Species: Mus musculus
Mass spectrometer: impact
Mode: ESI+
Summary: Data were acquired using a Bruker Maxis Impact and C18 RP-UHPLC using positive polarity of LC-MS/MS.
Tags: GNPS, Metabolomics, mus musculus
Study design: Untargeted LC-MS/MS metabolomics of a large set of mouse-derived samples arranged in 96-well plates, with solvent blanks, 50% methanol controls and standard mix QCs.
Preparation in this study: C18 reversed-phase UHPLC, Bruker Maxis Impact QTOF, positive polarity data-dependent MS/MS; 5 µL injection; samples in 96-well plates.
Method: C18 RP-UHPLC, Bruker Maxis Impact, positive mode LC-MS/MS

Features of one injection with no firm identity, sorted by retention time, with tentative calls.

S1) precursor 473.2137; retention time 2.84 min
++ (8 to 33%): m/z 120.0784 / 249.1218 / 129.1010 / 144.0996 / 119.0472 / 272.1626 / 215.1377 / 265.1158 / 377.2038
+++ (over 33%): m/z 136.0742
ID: Unknown.

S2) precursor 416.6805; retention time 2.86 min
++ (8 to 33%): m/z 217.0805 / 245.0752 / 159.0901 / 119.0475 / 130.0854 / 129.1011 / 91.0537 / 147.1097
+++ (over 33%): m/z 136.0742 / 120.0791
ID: Fragments with one fitting formula: 159.0901 C10H11N2+, 91.0537 C7H7+. Possible markers: 159.0901 (tryptophan immonium).

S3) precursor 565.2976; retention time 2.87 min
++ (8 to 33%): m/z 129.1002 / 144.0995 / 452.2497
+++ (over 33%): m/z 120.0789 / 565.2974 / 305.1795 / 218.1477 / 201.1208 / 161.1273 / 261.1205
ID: No annotation.

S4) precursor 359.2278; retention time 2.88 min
++ (8 to 33%): m/z 132.1004 [C6H14NO2+] / 70.0659 [C4H8N+] / 120.0801 / 104.0516
+++ (over 33%): m/z 200.1378 [C9H18N3O2+] / 155.1160 [C8H15N2O+] / 229.1539 [C11H21N2O3+] / 141.0999 [C7H13N2O+] / 86.0958 [C5H12N+] / 183.1116 [C9H15N2O2+]
ID: [M+H]+ of C16H30N4O5; a weak lead is Asn-Ile-Leu, CCC(C)C(NC(=O)C(N)CC(N)=O)C(=O)NC(CC(C)C)C(=O)O or something close to it. Likely class: Polypeptides. Confidence 0.52.

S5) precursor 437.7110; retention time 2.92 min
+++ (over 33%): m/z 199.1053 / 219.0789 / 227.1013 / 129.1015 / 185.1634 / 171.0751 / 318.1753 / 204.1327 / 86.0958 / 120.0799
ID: Fragments with one fitting formula: 86.0958 C5H12N+. Possible markers: 86.0958 (leucine or isoleucine immonium).

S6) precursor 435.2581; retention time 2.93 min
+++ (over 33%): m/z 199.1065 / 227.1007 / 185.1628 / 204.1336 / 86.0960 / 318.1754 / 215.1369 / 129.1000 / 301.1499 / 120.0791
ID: Fragments with one fitting formula: 86.0960 C5H12N+. Possible markers: 86.0960 (leucine or isoleucine immonium).

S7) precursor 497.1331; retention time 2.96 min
++ (8 to 33%): m/z 120.0796 / 179.0468 / 162.0201 [C5H8NO3S+] / 229.0608 [C9H13N2O3S+] / 189.0322
+++ (over 33%): m/z 130.0489 [C5H8NO3+] / 148.0374 [C8H6NO2+] / 172.0596 [C7H10NO4+] / 247.0747 / 275.0692
ID: Ion C20H25N4O9S+, likely [M+H]+ of C20H24N4O9S; structure open. Likely class: Carboxylic acids and derivatives. Confidence 0.77.
Candidates for C20H24N4O9S [M+H]+, with the chance of each: CC(=O)NC(CCC(=O)NC(CSC(=O)c1ccccc1NC=O)C(=O)NCC(=O)O)C(=O)O (in silico) (0.10); not listed (0.90)

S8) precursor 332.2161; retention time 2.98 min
+ (up to 8%): m/z 174.1292
++ (8 to 33%): m/z 128.1061 [C7H14NO+] / 120.0792 / 110.0693 [C5H8N3+]
+++ (over 33%): m/z 173.1275 [C8H17N2O2+] / 86.0964 [C5H12N+]
ID: [M+H]+ of C15H29N3O5; a weak lead is Ser-Ile-Leu, CCC(C)C(NC(=O)C(N)CO)C(=O)NC(CC(C)C)C(=O)O or something close to it. Likely class: Carboxylic acids and derivatives. Confidence 0.51.
Candidates for C15H29N3O5 [M+H]+, with the chance of each: Ser-Ile-Ile, CCC(C)C(NC(=O)C(NC(=O)C(N)CO)C(C)CC)C(=O)O (0.16); Ser-Ile-Leu, CCC(C)C(NC(=O)C(N)CO)C(=O)NC(CC(C)C)C(=O)O (0.10); Ser-Leu-Leu, CC(C)CC(NC(=O)C(CC(C)C)NC(=O)C(N)CO)C(=O)O (0.04); Ser-Leu-Ile, CCC(C)C(NC(=O)C(CC(C)C)NC(=O)C(N)CO)C(=O)O (0.04); not listed (0.66)

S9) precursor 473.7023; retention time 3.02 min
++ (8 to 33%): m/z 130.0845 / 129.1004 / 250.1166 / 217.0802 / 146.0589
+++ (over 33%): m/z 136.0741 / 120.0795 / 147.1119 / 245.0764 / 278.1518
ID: No annotation.

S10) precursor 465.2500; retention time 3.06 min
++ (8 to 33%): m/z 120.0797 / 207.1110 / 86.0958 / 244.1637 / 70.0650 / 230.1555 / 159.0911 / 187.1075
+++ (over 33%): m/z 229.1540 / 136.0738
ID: Fragments with one fitting formula: 86.0958 C5H12N+, 70.0650 C4H8N+. Possible markers: 86.0958 (leucine or isoleucine immonium). Candidate ion formulas, none certain: C26H33N4O4+ (92% of fragment height).

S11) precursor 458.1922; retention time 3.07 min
+ (up to 8%): m/z 231.1109 [C13H15N2O2+] / 243.1320 [C11H19N2O4+] / 102.0538 [C4H8NO2+]
++ (8 to 33%): m/z 265.1163 [C13H17N2O4+] / 166.0838 [C9H12NO2+] / 215.1375 [C10H19N2O3+] / 120.0789 / 137.0773 / 277.1168 [C14H17N2O4+]
+++ (over 33%): m/z 136.0743 [C8H10NO+]
ID: [M+H]+ of C23H27N3O7; a weak lead is Tyr-Glu-Phe, NC(Cc1ccc(O)cc1)C(=O)NC(CCC(=O)O)C(=O)NC(Cc1ccccc1)C(=O)O or something close to it. Confidence 0.63.
Candidates for C23H27N3O7 [M+H]+, with the chance of each: Tyr-Glu-Phe, NC(Cc1ccc(O)cc1)C(=O)NC(CCC(=O)O)C(=O)NC(Cc1ccccc1)C(=O)O (0.63); Tyr-Phe-Glu, NC(Cc1ccc(O)cc1)C(=O)NC(Cc1ccccc1)C(=O)NC(CCC(=O)O)C(=O)O (0.04); not listed (0.33)

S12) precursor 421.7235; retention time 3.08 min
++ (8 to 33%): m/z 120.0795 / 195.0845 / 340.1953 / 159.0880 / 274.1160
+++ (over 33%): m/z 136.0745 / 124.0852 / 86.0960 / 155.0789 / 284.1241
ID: Fragments with one fitting formula: 86.0960 C5H12N+. Possible markers: 86.0960 (leucine or isoleucine immonium).

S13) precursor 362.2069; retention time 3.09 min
++ (8 to 33%): m/z 156.0993 / 141.1011 [C7H13N2O+] / 110.0696 [C5H8N3+] / 70.0658 [C4H8N+] / 263.1392 [C17H17N3+•] / 184.0953 [C9H14NO3+]
+++ (over 33%): m/z 201.1218 [C9H17N2O3+] / 215.1367 [C10H19N2O3+] / 120.0799 / 86.0957 [C5H12N+]
ID: Tentative composition C19H28N3O4+. This spectrum alone may not be enough to confirm it. Confidence 0.70.
Candidates for C19H27N3O4 [M+H]+, with the chance of each: Val-Phe-Pro, CC(C)C(N)C(=O)NC(Cc1ccccc1)C(=O)N1CCCC1C(=O)O (0.35); not listed (0.65)

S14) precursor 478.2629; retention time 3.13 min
++ (8 to 33%): m/z 120.0800 / 86.0963 [C5H12N+] / 143.1158 [C7H15N2O+] / 229.1553 / 157.0959 [C7H13N2O2+] / 214.1171 / 70.0658 [C4H8N+] / 393.2138 / 159.0898 [C10H11N2+]
+++ (over 33%): m/z 136.0747 [C8H10NO+]
ID: Ion C21H37N5NaO6+, likely [M+Na]+ of C21H37N5O6; structure open. This ion alone may not settle the call. Confidence 0.84.

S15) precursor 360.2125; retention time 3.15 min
+ (up to 8%): m/z 184.0959 [C9H14NO3+] / 183.1108 [C9H15N2O2+] / 120.0786 / 132.1000 [C6H14NO2+]
++ (8 to 33%): m/z 86.0962 [C5H12N+] / 156.1002 [C8H14NO2+] / 141.0999 [C7H13N2O+] / 202.1248
+++ (over 33%): m/z 201.1218 [C9H17N2O3+]
ID: [M+H]+ of C16H29N3O6; a weak lead is Asp-Leu-Ile, CCC(C)C(NC(=O)C(CC(C)C)NC(=O)C(N)CC(=O)O)C(=O)O or something close to it. Confidence 0.51.
Candidates for C16H29N3O6 [M+H]+, with the chance of each: Asp-Ile-Ile, CCC(C)C(NC(=O)C(NC(=O)C(N)CC(=O)O)C(C)CC)C(=O)O (0.11); Asp-Leu-Ile, CCC(C)C(NC(=O)C(CC(C)C)NC(=O)C(N)CC(=O)O)C(=O)O (0.08); Asp-Leu-Leu, CC(C)CC(NC(=O)C(CC(C)C)NC(=O)C(N)CC(=O)O)C(=O)O (0.07); Asp-Ile-Leu, CCC(C)C(NC(=O)C(N)CC(=O)O)C(=O)NC(CC(C)C)C(=O)O (0.07); not listed (0.67)

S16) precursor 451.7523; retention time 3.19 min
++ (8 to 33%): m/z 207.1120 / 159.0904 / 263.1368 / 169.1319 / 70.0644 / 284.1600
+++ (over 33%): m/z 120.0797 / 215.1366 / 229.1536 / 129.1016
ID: Fragments with one fitting formula: 70.0644 C4H8N+.

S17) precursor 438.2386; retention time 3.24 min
+ (up to 8%): m/z 438.2423
++ (8 to 33%): m/z 275.1741 [C16H23N2O2+] / 247.1082 / 205.1020 / 136.0757 [C8H10NO+] / 148.0455
+++ (over 33%): m/z 147.0427 [C9H7O2+] / 204.1004 [C12H14NO2+] / 292.2016 / 120.0795
ID: Tentatively Dicoumaroyl Spermidine, O=C(C=Cc1ccc(O)cc1)NCCCCNCCCNC(=O)C=Cc1ccc(O)cc1 (C25H31N3O4, [M+H]+). Confidence 0.58.
Candidates for C25H31N3O4 [M+H]+, with the chance of each: Dicoumaroyl Spermidine, O=C(C=Cc1ccc(O)cc1)NCCCCNCCCNC(=O)C=Cc1ccc(O)cc1 (0.58); O=C1CC(c2ccc(O)cc2)NCCCN(C(=O)C=Cc2ccc(O)cc2)CCCCN1 (0.14); not listed (0.28)

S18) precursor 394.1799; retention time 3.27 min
++ (8 to 33%): m/z 70.0651 [C4H8N+] / 175.0861 [C10H11N2O+] / 141.1004 [C7H13N2O+] / 130.0643 [C9H8N+] / 86.0964 [C5H12N+] / 104.0514 [C4H10NS+] / 156.0998 [C8H14NO2+]
+++ (over 33%): m/z 263.1371 [C14H19N2O3+] / 120.0787 / 201.1212 [C9H17N2O3+]
ID: Ion C19H28N3O4S+, likely [M+H]+ of C19H27N3O4S; structure open. Confidence 0.80.
Candidates for C19H27N3O4S [M+H]+, with the chance of each: Met-Pro-Phe, CSCCC(N)C(=O)N1CCCC1C(=O)NC(Cc1ccccc1)C(=O)O (0.47); Met-Phe-Pro, CSCCC(N)C(=O)NC(Cc1ccccc1)C(=O)N1CCCC1C(=O)O (0.04); not listed (0.49)

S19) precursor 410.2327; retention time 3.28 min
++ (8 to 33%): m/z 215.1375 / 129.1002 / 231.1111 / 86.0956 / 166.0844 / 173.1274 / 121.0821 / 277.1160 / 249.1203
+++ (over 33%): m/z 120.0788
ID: Fragments with one fitting formula: 86.0956 C5H12N+. Possible markers: 86.0956 (leucine or isoleucine immonium).

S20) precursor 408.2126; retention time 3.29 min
++ (8 to 33%): m/z 197.1276 [C10H17N2O2+] / 102.0537 [C4H8NO2+] / 231.1109 [C13H15N2O2+] / 129.1002 [C6H13N2O+] / 84.0434 [C4H6NO+] / 249.1234 [C18H17O+]
+++ (over 33%): m/z 120.0791 / 215.1365 [C10H19N2O3+] / 86.0961 [C5H12N+] / 166.0851 [C9H12NO2+]
ID: [M+H]+ of C20H29N3O6; a weak lead is Glu-Ile-Phe, CCC(C)C(NC(=O)C(N)CCC(=O)O)C(=O)NC(Cc1ccccc1)C(=O)O or something close to it. Likely class: Polypeptides. Confidence 0.52.
Candidates for C20H29N3O6 [M+H]+, with the chance of each: Glu-Leu-Phe, CC(C)CC(NC(=O)C(N)CCC(=O)O)C(=O)NC(Cc1ccccc1)C(=O)O (0.30); Glu-Ile-Phe, CCC(C)C(NC(=O)C(N)CCC(=O)O)C(=O)NC(Cc1ccccc1)C(=O)O (0.28); not listed (0.42)

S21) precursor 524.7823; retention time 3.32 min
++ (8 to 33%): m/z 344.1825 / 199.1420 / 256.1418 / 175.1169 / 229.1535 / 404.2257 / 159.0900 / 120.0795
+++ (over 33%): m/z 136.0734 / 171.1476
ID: Fragments with one fitting formula: 159.0900 C10H11N2+. Possible markers: 159.0900 (tryptophan immonium).

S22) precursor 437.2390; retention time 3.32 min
+ (up to 8%): m/z 221.1262 [C12H17N2O2+] / 229.1536 [C11H21N2O3+] / 113.0691 [C5H9N2O+] / 141.0636 [C6H9N2O2+] / 265.1187 [C18H17O2+] / 147.0434 [C9H7O2+]
++ (8 to 33%): m/z 136.0740 [C8H10NO+] / 279.1672 [C15H23N2O3+] / 121.0831
+++ (over 33%): m/z 120.0795
ID: Ion C21H33N4O6+, likely [M+H]+ of C21H32N4O6; structure open. A better scan would help confirm this. Confidence 0.92.

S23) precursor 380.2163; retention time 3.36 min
+ (up to 8%): m/z 185.1623 [C10H21N2O+] / 177.1064
++ (8 to 33%): m/z 221.1263 [C12H17N2O2+] / 233.1487 [C10H21N2O4+] / 110.0712 [C5H8N3+] / 86.0956 [C5H12N+] / 187.1423 [C9H19N2O2+] / 132.1003 [C6H14NO2+]
+++ (over 33%): m/z 120.0791 / 176.1062 [C11H14NO+]
ID: [M+H]+ of C19H29N3O5; a weak lead is Phe-Leu-Thr, CC(C)CC(NC(=O)C(N)Cc1ccccc1)C(=O)NC(C(=O)O)C(C)O or something close to it. Confidence 0.52.

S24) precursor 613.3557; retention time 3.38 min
++ (8 to 33%): m/z 183.1487 [C10H19N2O+] / 326.1696 [C15H24N3O5+] / 211.1434 [C11H19N2O2+] / 482.2640 [C27H36N3O5+]
+++ (over 33%): m/z 270.1071 [C11H16N3O5+] / 173.0899 [C7H13N2O3+] / 500.2720 [C27H38N3O6+] / 369.1751 [C16H25N4O6+] / 341.1791 / 383.1929 [C19H29NO7+•]
ID: Tentative composition C28H49N6O9+. Confidence 0.66.

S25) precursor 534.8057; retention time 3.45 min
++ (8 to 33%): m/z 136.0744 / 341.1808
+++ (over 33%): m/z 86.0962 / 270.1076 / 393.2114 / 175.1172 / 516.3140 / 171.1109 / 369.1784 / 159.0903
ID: Fragments with one fitting formula: 86.0962 C5H12N+. Possible markers: 86.0962 (leucine or isoleucine immonium).

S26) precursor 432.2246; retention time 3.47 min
++ (8 to 33%): m/z 147.1098 / 333.1873 [C17H25N4O3+ loss of C4H5NO2] / 132.0791 [C9H10N+] / 188.0680 / 160.0905 / 170.0594 [C11H8NO+] / 86.0966 [C5H12N+] / 201.1183
+++ (over 33%): m/z 159.0900 [C10H11N2+] / 120.0795
ID: [M+H]+ of C21H29N5O5; a weak lead is CC(C)CC(NC(=O)C(N)Cc1c[nH]c2ccccc12)C(=O)NC(CC(N)=O)C(=O)O or something close to it. A better scan would help confirm this. Confidence 0.50.

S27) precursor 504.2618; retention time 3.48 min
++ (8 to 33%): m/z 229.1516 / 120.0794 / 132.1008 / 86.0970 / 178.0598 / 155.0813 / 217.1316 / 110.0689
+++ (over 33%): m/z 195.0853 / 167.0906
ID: Fragments with one fitting formula: 86.0970 C5H12N+. Possible markers: 86.0970 (leucine or isoleucine immonium).

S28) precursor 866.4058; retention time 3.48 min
+ (up to 8%): m/z 376.1489 / 159.0901 [C10H11N2+] / 534.2198 / 516.2098 / 120.0800 / 263.1005
++ (8 to 33%): m/z 333.1905 / 491.2608 / 433.1718
+++ (over 33%): m/z 866.4042 [C41H56N9O12+ precursor]
ID: Tentative composition C41H56N9O12+. Confidence 0.64.

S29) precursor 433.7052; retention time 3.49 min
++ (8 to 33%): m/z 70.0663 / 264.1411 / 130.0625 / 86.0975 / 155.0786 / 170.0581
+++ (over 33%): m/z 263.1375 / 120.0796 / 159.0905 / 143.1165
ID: Not annotated.

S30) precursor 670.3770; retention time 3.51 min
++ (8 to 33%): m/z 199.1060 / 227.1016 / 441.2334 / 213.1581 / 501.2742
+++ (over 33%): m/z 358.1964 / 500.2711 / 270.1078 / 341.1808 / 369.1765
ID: Unknown.

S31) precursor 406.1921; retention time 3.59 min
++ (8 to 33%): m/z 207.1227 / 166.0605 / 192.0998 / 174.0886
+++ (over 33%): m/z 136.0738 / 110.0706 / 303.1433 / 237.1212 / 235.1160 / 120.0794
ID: Unassigned.

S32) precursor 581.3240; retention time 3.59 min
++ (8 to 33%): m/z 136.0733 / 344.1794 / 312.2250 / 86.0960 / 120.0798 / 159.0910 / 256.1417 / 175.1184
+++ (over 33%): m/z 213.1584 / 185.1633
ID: Fragments with one fitting formula: 86.0960 C5H12N+. Possible markers: 86.0960 (leucine or isoleucine immonium).

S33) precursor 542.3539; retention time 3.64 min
+ (up to 8%): m/z 328.2220
++ (8 to 33%): m/z 197.1268 [C10H17N2O2+] / 187.1421 [C9H19N2O2+] / 86.0966 [C5H12N+] / 216.1405 / 136.0737 [C8H10NO+] / 120.0788 / 70.0651 [C4H8N+]
+++ (over 33%): m/z 215.1375 [C10H19N2O3+] / 229.1530 [C11H21N2O3+]
ID: Ion C26H48N5O7+, likely [M+H]+ of C26H47N5O7; structure open. Confidence 0.87.

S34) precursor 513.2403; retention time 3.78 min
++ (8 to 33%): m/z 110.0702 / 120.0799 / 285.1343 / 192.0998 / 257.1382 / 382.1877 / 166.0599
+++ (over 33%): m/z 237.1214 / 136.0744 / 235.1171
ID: No annotation.
